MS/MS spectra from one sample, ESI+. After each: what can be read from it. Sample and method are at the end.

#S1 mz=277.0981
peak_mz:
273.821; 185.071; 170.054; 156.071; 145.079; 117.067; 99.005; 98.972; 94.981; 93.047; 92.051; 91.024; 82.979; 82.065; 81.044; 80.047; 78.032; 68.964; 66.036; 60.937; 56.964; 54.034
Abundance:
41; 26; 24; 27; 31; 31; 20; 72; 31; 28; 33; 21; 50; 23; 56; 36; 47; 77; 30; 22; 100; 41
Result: Low-mass fragments fit 54.034 C3H4N+. Retention time: 20 s.

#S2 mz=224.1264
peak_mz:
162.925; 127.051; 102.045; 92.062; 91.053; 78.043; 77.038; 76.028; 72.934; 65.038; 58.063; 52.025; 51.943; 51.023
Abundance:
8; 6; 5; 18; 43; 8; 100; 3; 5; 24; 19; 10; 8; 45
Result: The ion is C12H18NO3+. A better scan would help confirm this. (p = 0.96). Retention time: 4 s.
Annotated peaks: 91.053 = C7H7+ | 77.038 = C6H5+ | 65.038 = C5H5+ | 51.023 = C4H3+

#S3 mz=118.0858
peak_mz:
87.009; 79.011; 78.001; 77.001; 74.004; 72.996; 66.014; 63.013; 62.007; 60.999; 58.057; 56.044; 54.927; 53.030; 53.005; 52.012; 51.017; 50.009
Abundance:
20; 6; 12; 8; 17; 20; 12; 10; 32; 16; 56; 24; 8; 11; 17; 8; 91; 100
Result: The ion is C5H12NO2+. A better scan would help confirm this. Some main peaks are unassigned, so the spectrum may be mixed. Retention time: 30 s.

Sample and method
Source: Antarctic bacteria
MS platform: Agilent QTOF
Preparation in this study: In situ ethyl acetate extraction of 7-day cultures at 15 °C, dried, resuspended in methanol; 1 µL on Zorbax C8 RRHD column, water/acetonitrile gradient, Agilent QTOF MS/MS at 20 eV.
This injection: treatment: lipopolysaccharide (LPS); medium: M2
Study: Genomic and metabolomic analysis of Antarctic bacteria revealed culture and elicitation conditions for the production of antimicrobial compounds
Keywords: Metabolome, Antarctic, Bacteria
